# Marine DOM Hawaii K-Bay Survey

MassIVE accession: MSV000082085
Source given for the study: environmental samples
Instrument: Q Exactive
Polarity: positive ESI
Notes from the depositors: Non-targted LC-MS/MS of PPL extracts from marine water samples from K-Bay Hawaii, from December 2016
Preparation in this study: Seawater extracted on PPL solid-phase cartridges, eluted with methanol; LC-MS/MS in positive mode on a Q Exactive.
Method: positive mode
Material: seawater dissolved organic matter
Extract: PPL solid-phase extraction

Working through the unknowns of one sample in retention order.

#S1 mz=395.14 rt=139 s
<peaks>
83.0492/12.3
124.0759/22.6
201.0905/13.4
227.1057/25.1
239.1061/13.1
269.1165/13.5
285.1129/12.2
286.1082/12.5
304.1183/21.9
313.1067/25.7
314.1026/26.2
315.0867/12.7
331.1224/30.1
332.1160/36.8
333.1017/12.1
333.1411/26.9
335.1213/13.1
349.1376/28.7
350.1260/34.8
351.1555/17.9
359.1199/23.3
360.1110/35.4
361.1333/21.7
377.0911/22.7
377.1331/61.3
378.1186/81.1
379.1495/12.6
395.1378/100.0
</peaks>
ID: Reads as calcium adduct ion (CaC13H29N3O6S+). This scan alone may not settle the call.

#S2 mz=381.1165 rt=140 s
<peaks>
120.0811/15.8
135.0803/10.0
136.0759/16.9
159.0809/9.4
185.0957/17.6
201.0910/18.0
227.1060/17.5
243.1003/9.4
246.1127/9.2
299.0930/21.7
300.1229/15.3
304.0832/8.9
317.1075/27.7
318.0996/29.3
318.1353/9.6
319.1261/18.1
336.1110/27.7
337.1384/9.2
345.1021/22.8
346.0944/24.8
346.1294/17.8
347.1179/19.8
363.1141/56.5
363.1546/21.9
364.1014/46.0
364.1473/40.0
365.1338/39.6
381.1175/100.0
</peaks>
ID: Fragments with one fitting formula: 136.0759 C8H10NO+, 135.0803 C9H11O+, 120.0811 C8H10N+. Formula: undetermined. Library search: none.

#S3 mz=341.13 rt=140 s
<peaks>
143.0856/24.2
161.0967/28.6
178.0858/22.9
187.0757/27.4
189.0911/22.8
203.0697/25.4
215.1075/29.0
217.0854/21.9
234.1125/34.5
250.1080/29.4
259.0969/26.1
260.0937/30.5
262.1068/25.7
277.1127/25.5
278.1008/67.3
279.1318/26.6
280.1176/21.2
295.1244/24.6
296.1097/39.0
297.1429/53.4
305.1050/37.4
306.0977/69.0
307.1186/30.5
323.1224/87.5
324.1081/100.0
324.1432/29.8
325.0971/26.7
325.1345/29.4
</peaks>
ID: Reads as metal adduct ion.

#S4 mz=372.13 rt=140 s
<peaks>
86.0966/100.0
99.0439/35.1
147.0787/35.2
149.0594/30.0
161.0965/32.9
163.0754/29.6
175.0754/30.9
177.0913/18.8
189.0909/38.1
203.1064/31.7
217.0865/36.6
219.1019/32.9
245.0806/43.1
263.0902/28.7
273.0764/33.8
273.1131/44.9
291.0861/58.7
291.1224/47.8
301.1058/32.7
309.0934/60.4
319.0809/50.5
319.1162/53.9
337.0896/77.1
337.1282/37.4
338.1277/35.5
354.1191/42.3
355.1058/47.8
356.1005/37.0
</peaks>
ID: Fragments with one fitting formula: 99.0439 C5H7O2+, 86.0966 C5H12N+. Formula: undetermined. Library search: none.

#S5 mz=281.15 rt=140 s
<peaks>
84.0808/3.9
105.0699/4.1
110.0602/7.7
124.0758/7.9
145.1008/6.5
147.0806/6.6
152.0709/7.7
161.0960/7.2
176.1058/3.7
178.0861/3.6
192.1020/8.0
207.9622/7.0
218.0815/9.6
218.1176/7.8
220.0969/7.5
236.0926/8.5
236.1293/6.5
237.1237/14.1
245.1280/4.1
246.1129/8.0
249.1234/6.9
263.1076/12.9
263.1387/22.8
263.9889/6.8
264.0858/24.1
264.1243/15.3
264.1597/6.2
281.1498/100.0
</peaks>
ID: Fragments with one fitting formula: 152.0709 C8H10NO2+, 145.1008 C11H13+, 124.0758 C7H10NO+, 110.0602 C6H8NO+, 105.0699 C8H9+, 84.0808 C5H10N+. Formula: undetermined. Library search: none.

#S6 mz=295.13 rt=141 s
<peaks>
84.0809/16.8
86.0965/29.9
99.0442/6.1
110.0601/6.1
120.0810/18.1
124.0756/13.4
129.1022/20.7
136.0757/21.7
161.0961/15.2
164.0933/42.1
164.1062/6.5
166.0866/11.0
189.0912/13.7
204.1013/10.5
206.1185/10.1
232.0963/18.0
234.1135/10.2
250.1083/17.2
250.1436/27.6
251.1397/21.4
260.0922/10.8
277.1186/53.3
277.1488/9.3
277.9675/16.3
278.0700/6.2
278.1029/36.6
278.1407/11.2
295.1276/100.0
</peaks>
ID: Reads as calcium adduct ion (CaC11H24N2O3Na+).

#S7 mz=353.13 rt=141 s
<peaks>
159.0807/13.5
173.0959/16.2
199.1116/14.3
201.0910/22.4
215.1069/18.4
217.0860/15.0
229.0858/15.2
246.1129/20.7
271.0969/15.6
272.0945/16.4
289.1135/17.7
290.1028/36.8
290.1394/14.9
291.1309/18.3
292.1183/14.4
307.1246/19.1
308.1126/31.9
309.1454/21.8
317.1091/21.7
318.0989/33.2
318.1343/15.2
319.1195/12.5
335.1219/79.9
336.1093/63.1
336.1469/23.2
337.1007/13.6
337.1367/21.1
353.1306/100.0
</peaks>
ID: Formula: undetermined. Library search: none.

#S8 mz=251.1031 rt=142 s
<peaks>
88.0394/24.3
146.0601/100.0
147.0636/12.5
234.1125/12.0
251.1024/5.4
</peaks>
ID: Fragments with one fitting formula: 88.0394 C3H6NO2+. Formula: undetermined. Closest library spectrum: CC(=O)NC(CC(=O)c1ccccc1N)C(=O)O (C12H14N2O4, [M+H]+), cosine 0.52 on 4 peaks; too weak to name it.

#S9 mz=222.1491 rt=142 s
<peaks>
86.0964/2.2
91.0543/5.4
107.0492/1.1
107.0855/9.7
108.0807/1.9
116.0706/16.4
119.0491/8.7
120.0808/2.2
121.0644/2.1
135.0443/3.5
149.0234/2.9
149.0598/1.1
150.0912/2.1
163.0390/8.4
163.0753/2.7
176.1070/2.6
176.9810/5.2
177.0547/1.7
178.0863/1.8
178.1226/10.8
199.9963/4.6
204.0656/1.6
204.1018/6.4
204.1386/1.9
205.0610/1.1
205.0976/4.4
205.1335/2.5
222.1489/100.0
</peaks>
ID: Fragments with one fitting formula: 150.0912 C9H12NO+, 120.0808 C8H10N+, 116.0706 C5H10NO2+, 108.0807 C7H10N+, 107.0855 C8H11+, 107.0492 C7H7O+, 91.0543 C7H7+, 86.0964 C5H12N+. Formula: undetermined. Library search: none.

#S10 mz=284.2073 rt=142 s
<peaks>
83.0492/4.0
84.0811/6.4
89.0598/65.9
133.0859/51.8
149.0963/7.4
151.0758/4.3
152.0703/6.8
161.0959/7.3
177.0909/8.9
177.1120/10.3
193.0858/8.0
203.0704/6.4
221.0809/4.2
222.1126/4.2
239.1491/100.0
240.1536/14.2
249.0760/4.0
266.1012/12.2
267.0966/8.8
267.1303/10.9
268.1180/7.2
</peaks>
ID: Fragments with one fitting formula: 84.0811 C5H10N+. Formula: undetermined. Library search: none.

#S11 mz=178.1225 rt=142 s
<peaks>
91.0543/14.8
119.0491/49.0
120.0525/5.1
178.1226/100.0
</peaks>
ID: Fragments with one fitting formula: 91.0543 C7H7+. Formula: undetermined. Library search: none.

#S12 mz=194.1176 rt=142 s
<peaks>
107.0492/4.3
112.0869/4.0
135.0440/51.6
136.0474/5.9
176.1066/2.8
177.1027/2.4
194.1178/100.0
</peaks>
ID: Fragments with one fitting formula: 107.0492 C7H7O+. Formula: undetermined. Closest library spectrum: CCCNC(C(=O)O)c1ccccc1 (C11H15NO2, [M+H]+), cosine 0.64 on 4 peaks; too weak to name it.

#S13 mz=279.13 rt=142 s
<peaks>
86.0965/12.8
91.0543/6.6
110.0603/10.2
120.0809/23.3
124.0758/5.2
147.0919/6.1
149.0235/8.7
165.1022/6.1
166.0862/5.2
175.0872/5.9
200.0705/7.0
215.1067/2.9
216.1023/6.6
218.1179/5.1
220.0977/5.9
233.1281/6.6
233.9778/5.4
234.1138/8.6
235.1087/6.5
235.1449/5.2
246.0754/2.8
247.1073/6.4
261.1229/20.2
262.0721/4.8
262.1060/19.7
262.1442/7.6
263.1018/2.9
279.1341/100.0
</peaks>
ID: Fragments with one fitting formula: 165.1022 C9H13N2O+, 124.0758 C7H10NO+, 120.0809 C8H10N+, 110.0603 C6H8NO+, 91.0543 C7H7+, 86.0965 C5H12N+. Formula: undetermined. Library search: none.

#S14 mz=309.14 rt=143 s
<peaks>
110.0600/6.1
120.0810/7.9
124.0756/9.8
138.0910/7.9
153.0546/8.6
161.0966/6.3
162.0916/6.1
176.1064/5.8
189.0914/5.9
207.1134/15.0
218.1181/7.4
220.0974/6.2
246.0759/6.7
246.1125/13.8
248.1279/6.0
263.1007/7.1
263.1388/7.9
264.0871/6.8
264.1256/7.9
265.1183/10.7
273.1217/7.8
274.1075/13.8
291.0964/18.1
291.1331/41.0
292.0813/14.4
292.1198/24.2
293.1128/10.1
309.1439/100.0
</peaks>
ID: Reads as calcium adduct ion (CaC12H29O4S+).

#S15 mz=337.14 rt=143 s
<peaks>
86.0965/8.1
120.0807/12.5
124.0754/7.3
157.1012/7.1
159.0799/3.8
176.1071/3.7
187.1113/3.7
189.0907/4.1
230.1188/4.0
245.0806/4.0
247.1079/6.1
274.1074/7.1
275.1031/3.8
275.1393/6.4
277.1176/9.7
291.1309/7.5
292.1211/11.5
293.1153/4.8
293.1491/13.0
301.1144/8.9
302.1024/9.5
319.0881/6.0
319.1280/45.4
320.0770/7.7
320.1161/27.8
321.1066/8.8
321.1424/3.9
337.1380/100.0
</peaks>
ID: Fragments with one fitting formula: 157.1012 C12H13+, 120.0807 C8H10N+, 86.0965 C5H12N+. Formula: undetermined. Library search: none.
